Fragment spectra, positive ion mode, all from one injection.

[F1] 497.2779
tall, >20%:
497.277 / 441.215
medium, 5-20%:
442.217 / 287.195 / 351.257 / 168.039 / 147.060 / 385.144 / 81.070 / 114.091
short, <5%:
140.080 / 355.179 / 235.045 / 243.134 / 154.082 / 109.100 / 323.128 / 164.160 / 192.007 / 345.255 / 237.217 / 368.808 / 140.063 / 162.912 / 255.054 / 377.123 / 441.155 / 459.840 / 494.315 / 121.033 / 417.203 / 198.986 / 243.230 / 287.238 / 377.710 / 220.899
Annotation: Composition C28H43NaO4P+; not identified further. Another ion of the same compound would help confirm this. Retention 8.1 min.

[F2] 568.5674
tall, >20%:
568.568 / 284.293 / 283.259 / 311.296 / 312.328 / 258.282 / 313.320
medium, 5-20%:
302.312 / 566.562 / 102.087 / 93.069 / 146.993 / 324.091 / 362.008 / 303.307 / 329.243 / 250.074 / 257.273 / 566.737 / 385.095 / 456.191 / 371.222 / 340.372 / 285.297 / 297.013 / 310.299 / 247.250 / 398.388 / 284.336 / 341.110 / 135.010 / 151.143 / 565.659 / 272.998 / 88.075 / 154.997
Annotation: Best ion formula, uncertain: C36H74NO3+. Retention 11.8 min.

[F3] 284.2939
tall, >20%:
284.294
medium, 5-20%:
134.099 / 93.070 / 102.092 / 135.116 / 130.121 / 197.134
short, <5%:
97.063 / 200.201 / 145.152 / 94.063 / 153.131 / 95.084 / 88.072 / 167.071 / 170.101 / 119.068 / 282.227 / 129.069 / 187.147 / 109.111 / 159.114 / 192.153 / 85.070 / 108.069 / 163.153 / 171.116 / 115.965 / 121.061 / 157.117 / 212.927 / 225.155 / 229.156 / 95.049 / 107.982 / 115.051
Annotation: Best ion formula, uncertain: C18H38NO+. A better scan would help confirm this. Retention 8.8 min.

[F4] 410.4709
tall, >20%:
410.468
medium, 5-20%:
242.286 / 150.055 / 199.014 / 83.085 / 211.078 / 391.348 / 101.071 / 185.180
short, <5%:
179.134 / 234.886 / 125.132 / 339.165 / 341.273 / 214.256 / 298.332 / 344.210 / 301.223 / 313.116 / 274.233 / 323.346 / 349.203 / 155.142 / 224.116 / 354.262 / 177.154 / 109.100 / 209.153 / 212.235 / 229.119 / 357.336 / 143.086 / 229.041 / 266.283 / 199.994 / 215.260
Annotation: Fragments with one fitting formula: 125.132 C9H17+, 101.071 C4H9N2O+, 83.085 C6H11+. No formula scored well. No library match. Retention 9.4 min.

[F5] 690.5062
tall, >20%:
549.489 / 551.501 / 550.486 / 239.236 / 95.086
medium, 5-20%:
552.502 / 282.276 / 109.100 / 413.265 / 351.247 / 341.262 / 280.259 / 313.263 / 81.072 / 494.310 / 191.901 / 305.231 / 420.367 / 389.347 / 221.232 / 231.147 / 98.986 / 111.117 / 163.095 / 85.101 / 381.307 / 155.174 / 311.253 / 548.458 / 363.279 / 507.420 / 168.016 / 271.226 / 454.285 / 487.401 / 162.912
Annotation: Likely formula C38H73O8P ([M+H]+, ion C38H74O8P+). What was isolated is the M+1 isotope of that ion. Confidence 0.84. Retention 9.5 min.

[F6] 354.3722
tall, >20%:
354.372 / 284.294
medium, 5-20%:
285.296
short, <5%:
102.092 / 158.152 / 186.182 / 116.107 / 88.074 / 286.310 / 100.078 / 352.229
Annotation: Tentatively amylamine-C18:0, CCCCCCCCCCCCCCCCCC(=O)NCCCCC or a related isomer (C23H47NO, [M+H]+). Confidence 0.68. Retention 9.8 min.
Annotated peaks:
- m/z 102.092 C5H12NO+
- m/z 116.107 C6H14NO+
- m/z 284.294 C18H38NO+ loss of C5H10
- m/z 354.372 C23H48NO+ (precursor)
Chance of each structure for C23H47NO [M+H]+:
- amylamine-C18:0, CCCCCCCCCCCCCCCCCC(=O)NCCCCC, p=0.20
- N-(3-methylbutyl)octadecanamide, CCCCCCCCCCCCCCCCCC(=O)NCCC(C)C, p=0.10
- something else, p=0.70

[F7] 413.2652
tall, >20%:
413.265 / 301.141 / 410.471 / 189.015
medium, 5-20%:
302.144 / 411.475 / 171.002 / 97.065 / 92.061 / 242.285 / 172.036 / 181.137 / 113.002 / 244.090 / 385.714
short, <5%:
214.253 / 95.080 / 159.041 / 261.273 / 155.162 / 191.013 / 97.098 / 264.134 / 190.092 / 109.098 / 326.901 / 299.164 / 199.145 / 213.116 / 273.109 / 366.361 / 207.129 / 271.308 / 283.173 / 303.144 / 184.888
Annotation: Tentatively Diisooctyl phthalate, CC(C)CCCCCOC(=O)c1ccccc1C(=O)OCCCCCC(C)C or a related isomer (C24H38O4, [M+Na]+). Retention 9.4 min.

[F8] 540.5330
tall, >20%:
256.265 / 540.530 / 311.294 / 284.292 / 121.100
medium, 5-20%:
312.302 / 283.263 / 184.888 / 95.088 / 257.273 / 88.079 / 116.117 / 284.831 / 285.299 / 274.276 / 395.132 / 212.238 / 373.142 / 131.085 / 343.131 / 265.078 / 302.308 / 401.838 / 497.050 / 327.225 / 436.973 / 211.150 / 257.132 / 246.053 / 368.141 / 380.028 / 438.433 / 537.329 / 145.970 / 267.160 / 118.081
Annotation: Fragments with one fitting formula: 116.117 C5H14N3+. Tentative formulas, best first: C34H70NO3+ 0.49. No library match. Retention 8.4 min.

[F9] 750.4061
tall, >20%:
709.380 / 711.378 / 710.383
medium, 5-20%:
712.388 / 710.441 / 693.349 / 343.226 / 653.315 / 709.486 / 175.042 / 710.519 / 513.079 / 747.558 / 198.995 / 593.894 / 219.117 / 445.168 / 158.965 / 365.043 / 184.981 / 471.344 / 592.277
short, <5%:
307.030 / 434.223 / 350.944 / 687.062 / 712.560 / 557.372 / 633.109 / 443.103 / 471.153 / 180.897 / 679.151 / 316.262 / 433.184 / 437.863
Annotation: Tentative formulas, best first: C39H60NO13+ 0.11. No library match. Retention 13.2 min.

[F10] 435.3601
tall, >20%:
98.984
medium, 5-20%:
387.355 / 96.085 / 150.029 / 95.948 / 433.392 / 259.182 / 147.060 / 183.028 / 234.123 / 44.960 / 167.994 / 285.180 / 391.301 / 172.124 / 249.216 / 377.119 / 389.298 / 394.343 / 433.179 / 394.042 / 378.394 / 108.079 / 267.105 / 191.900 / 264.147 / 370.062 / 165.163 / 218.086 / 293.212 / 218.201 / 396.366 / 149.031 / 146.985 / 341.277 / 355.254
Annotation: Best ion formula, uncertain: C24H52O4P+. Confidence 0.66. Retention 10.1 min.
Annotated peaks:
- m/z 98.984 H4O4P+
- m/z 165.163 C12H21+
- m/z 391.301 C21H44O4P+ loss of C3H8
Chance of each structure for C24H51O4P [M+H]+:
- Tris(2-ethylhexyl)phosphate, CCCCC(CC)COP(=O)(OCC(CC)CCCC)OCC(CC)CCCC, p=0.24
- something else, p=0.76

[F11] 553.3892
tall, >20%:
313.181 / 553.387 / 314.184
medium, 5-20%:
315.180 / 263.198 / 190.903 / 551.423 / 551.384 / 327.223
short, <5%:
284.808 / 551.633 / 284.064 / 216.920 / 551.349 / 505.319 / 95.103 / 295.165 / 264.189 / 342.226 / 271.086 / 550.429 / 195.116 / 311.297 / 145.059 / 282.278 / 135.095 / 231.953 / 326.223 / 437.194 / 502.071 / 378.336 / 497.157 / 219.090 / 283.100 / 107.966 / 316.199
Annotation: Tentatively vitamin e succinate, Cc1c(C)c2c(c(C)c1OC(=O)CCC(=O)O)CCC(C)(CCCC(C)CCCC(C)CCCC(C)C)O2 or a related isomer (C33H54O5, [M+Na]+). A better scan would help confirm this. Confidence 0.57. Retention 10.3 min.
Annotated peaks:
- m/z 295.165 C18H24NaO2+
- m/z 553.387 C33H54NaO5+ (precursor)
Chance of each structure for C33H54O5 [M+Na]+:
- vitamin e succinate, Cc1c(C)c2c(c(C)c1OC(=O)CCC(=O)O)CCC(C)(CCCC(C)CCCC(C)CCCC(C)C)O2, p=0.57
- CC(=O)Oc1c(C)c(C)c2c(c1C)CC(OC(C)=O)C(C)(CCCC(C)CCCC(C)CCCC(C)C)O2, p=0.09
- CC(=O)OCC(=O)Oc1c(C)c(C)c2c(c1C)CCC(C)(CCCC(C)CCCC(C)CCCC(C)C)O2, p=0.04
- something else, p=0.30

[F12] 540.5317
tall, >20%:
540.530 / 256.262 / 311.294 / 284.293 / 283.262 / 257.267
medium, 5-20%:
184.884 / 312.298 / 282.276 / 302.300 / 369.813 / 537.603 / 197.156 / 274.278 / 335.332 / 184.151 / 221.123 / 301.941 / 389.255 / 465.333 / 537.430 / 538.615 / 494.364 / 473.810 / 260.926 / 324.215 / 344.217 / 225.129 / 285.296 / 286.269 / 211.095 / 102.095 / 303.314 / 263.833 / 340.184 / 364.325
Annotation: Tentative formulas, best first: C34H70NO3+ 0.39. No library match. Retention 9.3 min.

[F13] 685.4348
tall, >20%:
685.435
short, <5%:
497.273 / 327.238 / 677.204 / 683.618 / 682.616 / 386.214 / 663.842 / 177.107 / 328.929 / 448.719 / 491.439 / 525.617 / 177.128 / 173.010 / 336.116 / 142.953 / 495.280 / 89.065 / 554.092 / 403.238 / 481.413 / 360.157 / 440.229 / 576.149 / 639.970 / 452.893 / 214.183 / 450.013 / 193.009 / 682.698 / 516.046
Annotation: Best ion formula, uncertain: C42H63NaO4P+. Another ion of the same compound would help confirm this. Retention 11.5 min.

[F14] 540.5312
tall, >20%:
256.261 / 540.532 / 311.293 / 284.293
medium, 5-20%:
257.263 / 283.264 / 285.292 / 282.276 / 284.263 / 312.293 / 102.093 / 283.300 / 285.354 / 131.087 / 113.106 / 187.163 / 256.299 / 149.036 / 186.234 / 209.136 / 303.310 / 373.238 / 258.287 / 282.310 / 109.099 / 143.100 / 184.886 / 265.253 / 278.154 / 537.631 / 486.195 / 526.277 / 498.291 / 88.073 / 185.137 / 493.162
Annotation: Fragments with one fitting formula: 113.106 C6H13N2+. Tentative formulas, best first: C34H70NO3+ 0.27. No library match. Retention 9.3 min.

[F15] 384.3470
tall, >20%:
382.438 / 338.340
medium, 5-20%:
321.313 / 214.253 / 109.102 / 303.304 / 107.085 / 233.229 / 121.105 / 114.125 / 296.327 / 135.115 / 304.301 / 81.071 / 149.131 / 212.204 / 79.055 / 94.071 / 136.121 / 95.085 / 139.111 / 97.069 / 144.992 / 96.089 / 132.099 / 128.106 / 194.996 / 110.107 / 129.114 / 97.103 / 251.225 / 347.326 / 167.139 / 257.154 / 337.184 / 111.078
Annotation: Best ion formula, uncertain: C23H46NO3+. Retention 8.7 min.

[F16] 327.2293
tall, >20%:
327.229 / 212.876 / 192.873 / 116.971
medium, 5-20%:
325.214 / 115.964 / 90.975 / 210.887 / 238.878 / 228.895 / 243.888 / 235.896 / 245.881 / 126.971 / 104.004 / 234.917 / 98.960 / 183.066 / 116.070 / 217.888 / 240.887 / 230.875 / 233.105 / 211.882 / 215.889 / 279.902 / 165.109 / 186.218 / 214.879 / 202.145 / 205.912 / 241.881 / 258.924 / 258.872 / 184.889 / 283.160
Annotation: Fragments with one fitting formula: 116.070 C5H10NO2+. No formula scored well. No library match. Retention 12.4 min.

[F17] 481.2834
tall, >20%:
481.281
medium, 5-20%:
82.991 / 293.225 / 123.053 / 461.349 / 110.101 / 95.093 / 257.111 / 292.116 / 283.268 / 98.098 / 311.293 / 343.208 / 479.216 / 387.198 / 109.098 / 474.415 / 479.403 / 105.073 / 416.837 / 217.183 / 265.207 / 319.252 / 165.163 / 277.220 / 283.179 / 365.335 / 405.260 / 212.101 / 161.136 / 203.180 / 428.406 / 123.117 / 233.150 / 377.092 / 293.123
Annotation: Composition C28H43NaO3P+; not identified further. Another ion of the same compound would help confirm this. Retention 9.5 min.

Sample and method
Source given for the study: environmental samples
Instrument: maXis
Preparation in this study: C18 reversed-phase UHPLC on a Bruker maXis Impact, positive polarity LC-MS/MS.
This injection: material: bacterial isolate; setting: cave
Data set: Cave Bacteria Metabolic Profiling
